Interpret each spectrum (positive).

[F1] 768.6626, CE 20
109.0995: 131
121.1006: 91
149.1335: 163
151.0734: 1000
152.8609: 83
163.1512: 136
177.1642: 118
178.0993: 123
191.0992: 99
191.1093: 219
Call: Tentative composition C53H86NO2+. This scan alone may not settle the call. Much of the strong signal is not assigned to this ion. RT = 432 s

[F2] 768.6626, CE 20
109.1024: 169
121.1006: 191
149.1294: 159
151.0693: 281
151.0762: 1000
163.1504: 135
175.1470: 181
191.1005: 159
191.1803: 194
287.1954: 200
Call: Tentative composition C53H86NO2+. Confidence 0.53. RT = 433 s.
Peak formulas, by exact mass: 191.1803 C14H23+ | 175.1470 C13H19+ | 151.0762 C9H11O2+ | 121.1006 C9H13+
Possible structures for C53H82O2 [M+NH4]+ (probability): 15% plastoquinol-9, CC(C)=CCCC(C)=CCCC(C)=CCCC(C)=CCCC(C)=CCCC(C)=CCCC(C)=CCCC(C)=CCCC(C)=CCc1cc(O)c(C)c(C)c1O | 85% something else

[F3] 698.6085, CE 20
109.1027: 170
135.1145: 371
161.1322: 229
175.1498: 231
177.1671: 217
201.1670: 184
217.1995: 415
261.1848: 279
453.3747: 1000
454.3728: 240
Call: Low-mass fragments fit 161.1322 C12H17+. RT = 441 s

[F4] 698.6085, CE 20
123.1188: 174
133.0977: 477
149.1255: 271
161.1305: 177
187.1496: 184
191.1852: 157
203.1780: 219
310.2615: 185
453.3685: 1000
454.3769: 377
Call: Not annotated. RT = 441 s

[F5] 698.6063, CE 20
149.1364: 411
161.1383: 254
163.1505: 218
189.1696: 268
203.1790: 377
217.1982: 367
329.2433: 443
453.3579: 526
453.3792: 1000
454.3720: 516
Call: Tentative composition C45H80NO4+. Much of the strong signal is not assigned to this ion. RT = 441 s

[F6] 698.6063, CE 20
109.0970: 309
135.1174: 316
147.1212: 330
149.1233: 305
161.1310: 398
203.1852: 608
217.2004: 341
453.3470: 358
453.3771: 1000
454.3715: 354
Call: Tentative composition C45H80NO4+. Much of the strong signal is not assigned to this ion. RT = 442 s

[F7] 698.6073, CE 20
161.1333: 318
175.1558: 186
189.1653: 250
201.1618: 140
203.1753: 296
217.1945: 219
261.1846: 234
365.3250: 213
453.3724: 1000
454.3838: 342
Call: Low-mass fragments fit 161.1333 C12H17+. RT = 442 s

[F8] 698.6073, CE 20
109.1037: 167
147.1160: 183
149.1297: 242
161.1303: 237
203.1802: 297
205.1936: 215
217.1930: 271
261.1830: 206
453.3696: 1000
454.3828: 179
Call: Unassigned. RT = 442 s

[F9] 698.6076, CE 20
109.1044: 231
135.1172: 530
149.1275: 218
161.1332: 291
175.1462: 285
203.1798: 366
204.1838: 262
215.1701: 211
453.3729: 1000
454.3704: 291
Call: Low-mass fragments fit 161.1332 C12H17+, 149.1275 C6H17N2O2+, 135.1172 C10H15+. RT = 443 s

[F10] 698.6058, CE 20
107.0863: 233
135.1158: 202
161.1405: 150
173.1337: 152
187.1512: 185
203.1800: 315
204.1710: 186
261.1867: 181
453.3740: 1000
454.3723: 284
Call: Tentative composition C45H80NO4+. Confidence 0.53. RT = 443 s.
Peak formulas, by exact mass: 453.3740 C31H49O2+ | 261.1867 C17H25O2+ | 203.1800 C15H23+ | 173.1337 C13H17+ | 135.1158 C10H15+ | 107.0863 C8H11+

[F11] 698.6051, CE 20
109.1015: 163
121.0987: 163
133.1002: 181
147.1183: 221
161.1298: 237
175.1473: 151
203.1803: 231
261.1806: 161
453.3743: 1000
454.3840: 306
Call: Tentative composition C45H80NO4+. Confidence 0.57. RT = 444 s.
Peak formulas, by exact mass: 454.3840 C31H50O2+• | 453.3743 C31H49O2+ | 203.1803 C15H23+ | 175.1473 C13H19+ | 133.1002 C10H13+ | 109.1015 C8H13+
Possible structures for C45H76O4 [M+NH4]+ (probability): 5% CCC=CCC=CCC=CCC=CCCCCCCCCCCC(=O)OC(C=CCC=CCCCCCC)CCCCCCCCC(=O)O | 4% CCC=CCC=CCC=CCC=CCCCCC(CCCCCCCC(=O)O)OC(=O)CCCCCCCC=CCC=CCCCCCC | 3% CCC=CCC=CCC=CCC=CCCC(CCCCCCCC(=O)O)OC(=O)CCCCCCCCCC=CCC=CCCCCCC | 88% something else

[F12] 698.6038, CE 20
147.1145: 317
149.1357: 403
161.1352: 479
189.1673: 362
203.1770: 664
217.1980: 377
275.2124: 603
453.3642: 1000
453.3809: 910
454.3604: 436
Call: Unassigned. RT = 445 s

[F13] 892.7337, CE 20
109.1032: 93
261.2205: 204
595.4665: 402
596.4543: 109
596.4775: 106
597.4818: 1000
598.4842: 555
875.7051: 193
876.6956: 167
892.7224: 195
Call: Composition C57H98NO6+; not identified further. RT = 445 s

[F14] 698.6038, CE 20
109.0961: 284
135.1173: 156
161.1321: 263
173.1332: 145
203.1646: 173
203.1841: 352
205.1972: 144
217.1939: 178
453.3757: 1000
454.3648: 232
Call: Tentative composition C45H80NO4+. Confidence 0.57. RT = 445 s.
Peak formulas, by exact mass: 454.3648 C30H48NO2+ | 453.3757 C31H49O2+ | 217.1939 C16H25+ | 203.1646 C11H23O3+ | 173.1332 C13H17+ | 161.1321 C12H17+ | 135.1173 C10H15+

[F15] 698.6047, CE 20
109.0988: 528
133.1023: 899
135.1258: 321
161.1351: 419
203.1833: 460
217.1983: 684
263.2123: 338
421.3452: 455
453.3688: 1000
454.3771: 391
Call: Low-mass fragments fit 133.1023 C10H13+. RT = 446 s

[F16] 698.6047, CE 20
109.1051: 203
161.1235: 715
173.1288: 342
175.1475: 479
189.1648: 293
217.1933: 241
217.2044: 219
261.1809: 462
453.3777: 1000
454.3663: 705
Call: Tentative composition C45H80NO4+. RT = 446 s

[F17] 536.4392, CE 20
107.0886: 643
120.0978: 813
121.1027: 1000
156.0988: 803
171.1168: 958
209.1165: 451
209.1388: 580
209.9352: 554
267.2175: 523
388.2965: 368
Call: Low-mass fragments fit 171.1168 C13H15+. RT = 458 s

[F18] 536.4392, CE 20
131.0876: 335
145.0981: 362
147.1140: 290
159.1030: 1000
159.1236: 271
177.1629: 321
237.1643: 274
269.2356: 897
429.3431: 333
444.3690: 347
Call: Low-mass fragments fit 159.1236 C6H15N4O+. RT = 459 s

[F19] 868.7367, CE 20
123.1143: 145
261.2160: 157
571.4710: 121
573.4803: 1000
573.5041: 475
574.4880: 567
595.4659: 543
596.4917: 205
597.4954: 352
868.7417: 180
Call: Composition C55H98NO6+; not identified further. This scan alone may not settle the call. RT = 459 s

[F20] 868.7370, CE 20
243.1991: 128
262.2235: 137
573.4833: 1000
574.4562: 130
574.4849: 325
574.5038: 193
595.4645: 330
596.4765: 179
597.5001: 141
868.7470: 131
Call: Composition C55H98NO6+; not identified further. RT = 459 s

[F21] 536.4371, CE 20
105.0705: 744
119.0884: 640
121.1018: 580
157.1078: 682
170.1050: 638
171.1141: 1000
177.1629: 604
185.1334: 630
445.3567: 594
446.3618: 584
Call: Low-mass fragments fit 157.1078 C6H13N4O+, 121.1018 C9H13+, 105.0705 C8H9+. RT = 460 s

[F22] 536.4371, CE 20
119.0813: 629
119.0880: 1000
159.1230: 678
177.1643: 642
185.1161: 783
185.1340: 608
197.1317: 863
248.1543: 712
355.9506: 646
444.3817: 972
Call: Low-mass fragments fit 159.1230 C6H15N4O+, 119.0813 C4H11N2O2+. RT = 460 s

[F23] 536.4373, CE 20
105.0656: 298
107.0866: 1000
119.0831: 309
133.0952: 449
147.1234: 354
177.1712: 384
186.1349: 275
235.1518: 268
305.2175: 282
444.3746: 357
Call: Low-mass fragments fit 147.1234 C5H15N4O+, 107.0866 C8H11+, 105.0656 C3H9N2O2+. RT = 461 s

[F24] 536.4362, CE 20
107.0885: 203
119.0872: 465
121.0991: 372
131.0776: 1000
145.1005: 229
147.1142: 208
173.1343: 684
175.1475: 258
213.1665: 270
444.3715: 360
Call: No confident match or formula. RT = 462 s

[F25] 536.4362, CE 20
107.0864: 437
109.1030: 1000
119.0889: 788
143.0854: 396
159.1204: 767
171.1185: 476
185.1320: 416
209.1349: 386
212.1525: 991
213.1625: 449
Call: Low-mass fragments fit 143.0854 C11H11+, 107.0864 C8H11+. RT = 463 s

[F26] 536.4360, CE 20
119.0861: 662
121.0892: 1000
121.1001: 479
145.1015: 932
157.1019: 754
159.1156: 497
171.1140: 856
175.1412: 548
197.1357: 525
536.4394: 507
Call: Low-mass fragments fit 157.1019 C12H13+, 145.1015 C11H13+, 119.0861 C9H11+. RT = 463 s

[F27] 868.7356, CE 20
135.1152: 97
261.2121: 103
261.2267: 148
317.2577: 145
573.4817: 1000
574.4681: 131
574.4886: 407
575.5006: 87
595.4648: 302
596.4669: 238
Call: Composition C55H98NO6+; not identified further. This scan alone may not settle the call. Much of the strong signal is not assigned to this ion. RT = 463 s

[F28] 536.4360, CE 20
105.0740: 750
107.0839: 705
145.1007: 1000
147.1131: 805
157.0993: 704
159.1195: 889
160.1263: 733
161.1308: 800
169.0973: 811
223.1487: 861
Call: Low-mass fragments fit 145.1007 C11H13+. RT = 464 s

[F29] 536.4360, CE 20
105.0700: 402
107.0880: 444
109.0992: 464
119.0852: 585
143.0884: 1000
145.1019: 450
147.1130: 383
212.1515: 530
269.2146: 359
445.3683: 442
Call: Low-mass fragments fit 145.1019 C11H13+, 119.0852 C9H11+, 105.0700 C8H9+. RT = 465 s

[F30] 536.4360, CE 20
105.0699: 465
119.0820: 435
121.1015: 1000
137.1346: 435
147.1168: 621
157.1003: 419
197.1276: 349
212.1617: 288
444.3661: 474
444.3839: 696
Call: Low-mass fragments fit 147.1168 C11H15+, 121.1015 C9H13+, 105.0699 C8H9+. RT = 465 s

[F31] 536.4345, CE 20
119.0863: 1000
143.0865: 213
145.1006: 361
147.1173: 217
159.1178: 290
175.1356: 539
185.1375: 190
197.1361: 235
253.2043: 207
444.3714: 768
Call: Low-mass fragments fit 159.1178 C12H15+, 147.1173 C11H15+, 145.1006 C11H13+, 143.0865 C11H11+, 119.0863 C9H11+. RT = 466 s

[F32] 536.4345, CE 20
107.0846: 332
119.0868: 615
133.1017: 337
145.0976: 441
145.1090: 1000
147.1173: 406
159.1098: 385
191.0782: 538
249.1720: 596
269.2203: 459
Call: Low-mass fragments fit 147.1173 C11H15+, 133.1017 C10H13+. RT = 466 s

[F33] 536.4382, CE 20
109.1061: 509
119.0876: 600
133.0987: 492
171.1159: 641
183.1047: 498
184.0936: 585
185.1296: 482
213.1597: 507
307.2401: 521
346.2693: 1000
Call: Unassigned. RT = 466 s

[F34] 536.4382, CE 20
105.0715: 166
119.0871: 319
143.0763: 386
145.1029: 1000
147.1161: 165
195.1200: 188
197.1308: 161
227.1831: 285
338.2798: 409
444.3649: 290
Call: Unassigned. RT = 467 s

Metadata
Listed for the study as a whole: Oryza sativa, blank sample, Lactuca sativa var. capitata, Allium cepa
MS platform: Waters Xevo G2 Q-Tof
This injection: tissue: pericarp; organism: Ananas comosus
Data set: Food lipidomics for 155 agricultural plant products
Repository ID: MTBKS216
